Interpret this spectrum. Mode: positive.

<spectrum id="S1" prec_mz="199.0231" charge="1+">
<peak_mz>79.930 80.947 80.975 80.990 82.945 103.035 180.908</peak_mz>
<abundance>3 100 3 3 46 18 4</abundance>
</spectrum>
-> The ion is C6H8NaO6+. Another ion of the same compound would help confirm this. Much of the strong signal is not assigned to this ion. Retention 1.7 min.

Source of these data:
Organism or sample type: Mus musculus
Acquired on: 6545 Q-TOF LC/MS
Treatment: IL-10 engineered extracellular vesicles
Extract: chloroform-methanol-water (1:3:1)
Health: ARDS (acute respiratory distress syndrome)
Latitude and longitude as deposited: 40.00 N, 83.02 W
Material: bronchoalveolar lavage fluid
Project: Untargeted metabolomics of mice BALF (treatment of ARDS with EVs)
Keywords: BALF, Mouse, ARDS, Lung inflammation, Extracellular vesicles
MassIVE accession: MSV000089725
